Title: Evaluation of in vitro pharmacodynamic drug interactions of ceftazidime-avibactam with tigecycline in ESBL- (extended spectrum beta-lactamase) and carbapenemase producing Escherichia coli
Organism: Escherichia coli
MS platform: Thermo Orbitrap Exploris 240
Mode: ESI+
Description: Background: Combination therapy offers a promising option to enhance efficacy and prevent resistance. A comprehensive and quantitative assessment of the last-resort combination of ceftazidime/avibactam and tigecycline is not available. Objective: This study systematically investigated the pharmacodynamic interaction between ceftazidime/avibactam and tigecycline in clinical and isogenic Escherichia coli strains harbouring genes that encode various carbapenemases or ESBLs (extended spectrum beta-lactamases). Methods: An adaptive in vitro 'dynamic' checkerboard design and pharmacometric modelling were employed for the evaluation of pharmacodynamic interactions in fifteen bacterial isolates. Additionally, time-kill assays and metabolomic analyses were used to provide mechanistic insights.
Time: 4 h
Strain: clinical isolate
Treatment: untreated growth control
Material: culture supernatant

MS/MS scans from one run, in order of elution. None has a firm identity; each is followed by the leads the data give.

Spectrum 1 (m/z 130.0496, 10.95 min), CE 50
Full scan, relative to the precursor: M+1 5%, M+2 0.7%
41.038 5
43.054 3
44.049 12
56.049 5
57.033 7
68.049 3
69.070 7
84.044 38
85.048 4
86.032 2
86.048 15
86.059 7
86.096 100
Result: Ion formula C5H8NO3+; adduct and structure open. Possibly formed in the source. Much of the strong signal is not assigned to this ion.

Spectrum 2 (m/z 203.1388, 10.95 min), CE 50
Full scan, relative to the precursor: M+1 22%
58.917 29
70.065 36 C4H8N+ (loss of C5H11NO3)
84.045 63 C4H6NO+ (loss of C5H13NO2)
86.096 100 C5H12N+ (loss of C4H7NO3)
132.102 29 C6H14NO2+ (loss of C3H5NO)
139.913 28
159.076 37 C6H11N2O3+ (loss of C3H8)
Result: Ion C9H19N2O3+, likely [M+H]+ of C9H18N2O3; structure open. Class: Carboxylic acids and derivatives.
Candidates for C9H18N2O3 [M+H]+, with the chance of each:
  Ala-Ile, CCC(C)C(NC(=O)C(C)N)C(=O)O: 16%
  Leu-ala, CC(C)CC(N)C(=O)NC(C)C(=O)O: 4%
  Ala-Leu, CC(C)CC(NC(=O)C(C)N)C(=O)O: 4%
  something else: 76%

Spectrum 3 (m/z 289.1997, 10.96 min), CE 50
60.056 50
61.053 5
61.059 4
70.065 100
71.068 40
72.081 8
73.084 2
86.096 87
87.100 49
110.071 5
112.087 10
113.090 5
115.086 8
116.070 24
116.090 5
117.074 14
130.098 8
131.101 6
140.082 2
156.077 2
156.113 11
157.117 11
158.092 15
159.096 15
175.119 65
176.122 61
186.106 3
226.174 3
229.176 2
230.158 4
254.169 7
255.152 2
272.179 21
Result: Small ions: 158.092 C6H12N3O2+, 156.113 C7H14N3O+, 130.098 C5H12N3O+, 115.086 C5H11N2O+, 112.087 C5H10N3+, 86.096 C5H12N+, 72.081 C4H10N+, 70.065 C4H8N+. No formula scored well. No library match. The spectrum may be mixed.
